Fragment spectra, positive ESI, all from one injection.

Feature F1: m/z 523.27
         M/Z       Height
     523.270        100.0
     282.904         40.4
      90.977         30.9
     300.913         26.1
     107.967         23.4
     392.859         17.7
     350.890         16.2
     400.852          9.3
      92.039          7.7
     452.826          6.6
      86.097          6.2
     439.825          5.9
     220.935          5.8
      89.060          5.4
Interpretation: Low-mass fragments fit 89.060 C4H9O2+, 86.097 C5H12N+. Possible markers: 86.097 (leucine or isoleucine immonium). Elutes at 9.9 min.

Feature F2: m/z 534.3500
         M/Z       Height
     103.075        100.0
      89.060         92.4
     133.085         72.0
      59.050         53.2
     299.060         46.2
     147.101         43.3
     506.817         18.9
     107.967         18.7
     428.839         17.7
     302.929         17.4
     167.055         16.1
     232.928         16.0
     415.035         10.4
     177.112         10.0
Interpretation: Low-mass fragments fit 89.060 C4H9O2+, 59.050 C3H7O+. Possible markers: 89.060 (polyethylene glycol unit). Elutes at 10.1 min.

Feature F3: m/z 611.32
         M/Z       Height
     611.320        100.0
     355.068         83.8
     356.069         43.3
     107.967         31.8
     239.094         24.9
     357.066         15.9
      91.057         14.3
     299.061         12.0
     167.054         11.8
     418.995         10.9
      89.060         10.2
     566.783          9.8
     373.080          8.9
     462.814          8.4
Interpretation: Low-mass fragments fit 89.060 C4H9O2+. Elutes at 10.1 min.

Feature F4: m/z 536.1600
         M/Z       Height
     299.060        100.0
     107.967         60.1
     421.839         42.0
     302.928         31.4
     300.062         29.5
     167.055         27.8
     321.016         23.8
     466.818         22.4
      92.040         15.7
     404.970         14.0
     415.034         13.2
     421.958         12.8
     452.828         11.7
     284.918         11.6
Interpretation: No annotation. Elutes at 10.1 min.

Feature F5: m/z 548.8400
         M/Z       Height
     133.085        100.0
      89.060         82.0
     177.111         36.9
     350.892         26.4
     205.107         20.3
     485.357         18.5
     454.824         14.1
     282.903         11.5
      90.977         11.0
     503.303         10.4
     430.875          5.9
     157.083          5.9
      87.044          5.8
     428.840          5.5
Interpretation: Likely inorganic or metal-containing ion. This scan alone may not settle the call. Elutes at 10.2 min.

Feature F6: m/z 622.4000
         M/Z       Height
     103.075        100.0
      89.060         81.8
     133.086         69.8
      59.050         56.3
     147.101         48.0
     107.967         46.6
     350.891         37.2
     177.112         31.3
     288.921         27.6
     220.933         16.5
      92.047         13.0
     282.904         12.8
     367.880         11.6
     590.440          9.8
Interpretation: Low-mass fragments fit 103.075 C5H11O2+, 89.060 C4H9O2+, 59.050 C3H7O+. Possible markers: 89.060 (polyethylene glycol unit). Elutes at 10.2 min.

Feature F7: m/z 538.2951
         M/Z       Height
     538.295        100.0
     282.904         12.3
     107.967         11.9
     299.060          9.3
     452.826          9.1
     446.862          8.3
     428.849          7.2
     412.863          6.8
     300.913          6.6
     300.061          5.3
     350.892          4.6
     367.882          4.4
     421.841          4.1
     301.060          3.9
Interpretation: No annotation. Elutes at 10.3 min.

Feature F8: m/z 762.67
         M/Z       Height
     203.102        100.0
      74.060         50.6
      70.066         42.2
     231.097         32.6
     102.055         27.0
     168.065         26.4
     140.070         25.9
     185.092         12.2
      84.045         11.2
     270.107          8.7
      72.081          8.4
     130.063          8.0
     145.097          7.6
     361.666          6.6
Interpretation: Low-mass fragments fit 145.097 C6H13N2O2+, 102.055 C4H8NO2+, 84.045 C4H6NO+, 74.060 C3H8NO+, 72.081 C4H10N+, 70.066 C4H8N+. Possible markers: 70.066 (proline immonium). Elutes at 10.4 min.

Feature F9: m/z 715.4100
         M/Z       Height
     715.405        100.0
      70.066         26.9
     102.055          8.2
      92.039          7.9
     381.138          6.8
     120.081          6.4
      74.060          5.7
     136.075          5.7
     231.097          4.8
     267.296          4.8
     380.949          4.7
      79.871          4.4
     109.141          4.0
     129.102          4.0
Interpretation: Low-mass fragments fit 120.081 C8H10N+, 102.055 C4H8NO2+, 74.060 C3H8NO+, 70.066 C4H8N+. Possible markers: 120.081 (phenylalanine immonium), 70.066 (proline immonium). Elutes at 10.4 min.

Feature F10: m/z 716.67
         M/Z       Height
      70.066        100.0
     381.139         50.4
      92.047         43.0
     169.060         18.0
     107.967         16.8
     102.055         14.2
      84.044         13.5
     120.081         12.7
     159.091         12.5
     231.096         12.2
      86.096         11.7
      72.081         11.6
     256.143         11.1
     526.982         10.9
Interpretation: Low-mass fragments fit 120.081 C8H10N+, 102.055 C4H8NO2+, 86.096 C5H12N+, 84.044 C4H6NO+, 72.081 C4H10N+, 70.066 C4H8N+. Possible markers: 70.066 (proline immonium). Elutes at 10.4 min.

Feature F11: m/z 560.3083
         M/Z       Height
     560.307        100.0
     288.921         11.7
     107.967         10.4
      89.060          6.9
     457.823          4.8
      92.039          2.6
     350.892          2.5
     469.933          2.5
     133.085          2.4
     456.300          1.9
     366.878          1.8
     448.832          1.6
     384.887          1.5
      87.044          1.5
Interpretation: Low-mass fragments fit 89.060 C4H9O2+, 87.044 C4H7O2+. Possible markers: 89.060 (polyethylene glycol unit). Elutes at 10.4 min.

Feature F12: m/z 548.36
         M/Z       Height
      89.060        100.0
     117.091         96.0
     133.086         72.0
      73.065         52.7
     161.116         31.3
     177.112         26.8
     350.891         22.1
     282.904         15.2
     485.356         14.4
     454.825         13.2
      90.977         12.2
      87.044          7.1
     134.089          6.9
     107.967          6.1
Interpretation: Low-mass fragments fit 89.060 C4H9O2+, 87.044 C4H7O2+, 73.065 C4H9O+. Possible markers: 89.060 (polyethylene glycol unit). Elutes at 10.5 min.

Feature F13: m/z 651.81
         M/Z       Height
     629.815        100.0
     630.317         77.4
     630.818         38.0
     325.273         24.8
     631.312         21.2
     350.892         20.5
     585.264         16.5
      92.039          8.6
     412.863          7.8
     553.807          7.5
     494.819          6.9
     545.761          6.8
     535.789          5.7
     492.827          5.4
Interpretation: Likely inorganic or metal-containing ion. Elutes at 10.6 min.

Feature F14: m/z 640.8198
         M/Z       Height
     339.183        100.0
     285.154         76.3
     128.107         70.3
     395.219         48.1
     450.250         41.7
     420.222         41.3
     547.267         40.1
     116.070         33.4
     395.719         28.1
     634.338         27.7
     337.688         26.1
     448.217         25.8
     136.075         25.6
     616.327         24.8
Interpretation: Low-mass fragments fit 116.070 C5H10NO2+. Elutes at 10.6 min.

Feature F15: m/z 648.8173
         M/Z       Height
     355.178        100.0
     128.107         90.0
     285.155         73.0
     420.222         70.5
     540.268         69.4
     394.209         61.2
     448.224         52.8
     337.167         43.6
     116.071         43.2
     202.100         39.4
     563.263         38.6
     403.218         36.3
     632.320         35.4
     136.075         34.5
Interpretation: Low-mass fragments fit 116.071 C5H10NO2+. Elutes at 10.6 min.

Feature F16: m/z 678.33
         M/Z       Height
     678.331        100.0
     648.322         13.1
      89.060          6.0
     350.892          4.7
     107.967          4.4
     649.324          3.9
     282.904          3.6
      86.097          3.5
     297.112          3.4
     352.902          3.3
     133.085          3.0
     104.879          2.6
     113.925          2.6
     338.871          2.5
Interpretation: Low-mass fragments fit 89.060 C4H9O2+, 86.097 C5H12N+. Possible markers: 89.060 (polyethylene glycol unit), 86.097 (leucine or isoleucine immonium). Elutes at 10.7 min.

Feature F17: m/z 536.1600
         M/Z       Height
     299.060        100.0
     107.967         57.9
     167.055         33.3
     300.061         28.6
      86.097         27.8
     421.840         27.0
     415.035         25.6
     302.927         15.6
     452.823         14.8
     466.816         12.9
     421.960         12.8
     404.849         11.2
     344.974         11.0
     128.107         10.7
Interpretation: Low-mass fragments fit 86.097 C5H12N+. Possible markers: 86.097 (leucine or isoleucine immonium). Elutes at 10.8 min.

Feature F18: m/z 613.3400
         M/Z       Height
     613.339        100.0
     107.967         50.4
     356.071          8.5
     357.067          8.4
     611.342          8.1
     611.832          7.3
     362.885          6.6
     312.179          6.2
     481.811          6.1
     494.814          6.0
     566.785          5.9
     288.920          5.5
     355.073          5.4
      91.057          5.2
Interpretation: Unknown. Elutes at 10.9 min.

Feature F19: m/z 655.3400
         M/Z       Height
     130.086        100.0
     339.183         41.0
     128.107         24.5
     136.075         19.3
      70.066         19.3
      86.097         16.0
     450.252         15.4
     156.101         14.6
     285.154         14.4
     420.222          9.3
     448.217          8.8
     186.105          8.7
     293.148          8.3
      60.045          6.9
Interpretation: Low-mass fragments fit 86.097 C5H12N+, 70.066 C4H8N+, 60.045 C2H6NO+. Possible markers: 86.097 (leucine or isoleucine immonium), 70.066 (proline immonium). Elutes at 11.0 min.

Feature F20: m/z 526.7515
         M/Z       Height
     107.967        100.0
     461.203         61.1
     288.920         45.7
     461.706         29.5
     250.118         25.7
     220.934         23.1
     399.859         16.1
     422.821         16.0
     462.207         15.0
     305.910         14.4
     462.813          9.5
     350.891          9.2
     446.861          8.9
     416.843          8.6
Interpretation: Likely inorganic or metal-containing ion. Elutes at 11.1 min.

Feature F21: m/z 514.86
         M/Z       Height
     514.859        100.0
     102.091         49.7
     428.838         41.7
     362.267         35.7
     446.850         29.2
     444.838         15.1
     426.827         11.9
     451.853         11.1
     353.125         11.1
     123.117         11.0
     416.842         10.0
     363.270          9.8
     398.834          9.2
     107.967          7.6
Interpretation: Likely inorganic or metal-containing ion. Elutes at 11.1 min.

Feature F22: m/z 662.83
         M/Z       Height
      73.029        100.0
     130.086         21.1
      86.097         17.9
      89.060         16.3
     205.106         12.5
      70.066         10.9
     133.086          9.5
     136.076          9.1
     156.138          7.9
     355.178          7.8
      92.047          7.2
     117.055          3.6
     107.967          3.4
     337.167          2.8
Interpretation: Low-mass fragments fit 89.060 C4H9O2+, 86.097 C5H12N+, 73.029 C3H5O2+, 70.066 C4H8N+. Possible markers: 89.060 (polyethylene glycol unit), 86.097 (leucine or isoleucine immonium). Elutes at 11.2 min.

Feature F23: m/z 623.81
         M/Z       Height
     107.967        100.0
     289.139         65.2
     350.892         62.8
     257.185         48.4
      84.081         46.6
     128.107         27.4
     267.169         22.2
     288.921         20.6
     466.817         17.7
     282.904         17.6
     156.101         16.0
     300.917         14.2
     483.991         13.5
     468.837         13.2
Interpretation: Low-mass fragments fit 84.081 C5H10N+. Possible markers: 84.081 (lysine or pipecolate immonium). Elutes at 11.8 min.

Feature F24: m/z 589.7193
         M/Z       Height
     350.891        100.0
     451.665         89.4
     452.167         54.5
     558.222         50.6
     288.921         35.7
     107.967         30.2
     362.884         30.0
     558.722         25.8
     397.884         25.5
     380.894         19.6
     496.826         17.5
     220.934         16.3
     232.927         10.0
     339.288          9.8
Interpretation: Likely inorganic or metal-containing ion. Elutes at 12.0 min.

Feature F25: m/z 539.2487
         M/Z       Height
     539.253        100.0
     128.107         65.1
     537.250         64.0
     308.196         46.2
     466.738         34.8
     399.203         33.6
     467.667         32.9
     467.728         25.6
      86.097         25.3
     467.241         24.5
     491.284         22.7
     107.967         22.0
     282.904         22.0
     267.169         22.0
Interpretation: Low-mass fragments fit 86.097 C5H12N+. Possible markers: 86.097 (leucine or isoleucine immonium). Elutes at 12.2 min.

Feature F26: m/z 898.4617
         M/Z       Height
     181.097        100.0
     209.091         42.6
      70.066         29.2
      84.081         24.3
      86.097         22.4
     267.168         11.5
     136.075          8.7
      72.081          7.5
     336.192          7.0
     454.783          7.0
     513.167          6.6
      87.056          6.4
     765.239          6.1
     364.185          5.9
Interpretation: Low-mass fragments fit 87.056 C3H7N2O+, 86.097 C5H12N+, 84.081 C5H10N+, 72.081 C4H10N+, 70.066 C4H8N+. Possible markers: 86.097 (leucine or isoleucine immonium), 84.081 (lysine or pipecolate immonium), 70.066 (proline immonium). Elutes at 12.3 min.

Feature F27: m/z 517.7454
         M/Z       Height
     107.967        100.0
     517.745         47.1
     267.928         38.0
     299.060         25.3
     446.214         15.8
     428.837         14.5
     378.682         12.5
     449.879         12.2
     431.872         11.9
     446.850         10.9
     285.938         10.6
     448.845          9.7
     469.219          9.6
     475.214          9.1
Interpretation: Likely inorganic or metal-containing ion. Elutes at 12.6 min.

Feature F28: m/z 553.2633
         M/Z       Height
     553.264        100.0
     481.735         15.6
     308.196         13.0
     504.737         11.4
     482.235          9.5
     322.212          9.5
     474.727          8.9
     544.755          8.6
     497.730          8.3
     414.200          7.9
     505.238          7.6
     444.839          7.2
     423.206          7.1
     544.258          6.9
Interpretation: No confident match or formula. Elutes at 12.6 min.

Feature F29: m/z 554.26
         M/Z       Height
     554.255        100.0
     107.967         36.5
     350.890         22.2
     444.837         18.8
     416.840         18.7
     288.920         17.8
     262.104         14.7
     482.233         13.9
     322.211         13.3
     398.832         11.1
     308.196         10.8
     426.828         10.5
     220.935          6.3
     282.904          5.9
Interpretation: Unknown. Elutes at 12.9 min.

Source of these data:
Source: Nostoc punctiforme
Mass spectrometer: Q Exactive
Preparation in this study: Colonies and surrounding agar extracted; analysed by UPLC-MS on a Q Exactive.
Genotype: wild type
Extract: colony and surrounding agar
Strain: ATCC 29133 (PCC 73102)
Project: Nostoc punctiforme ATCC 29133
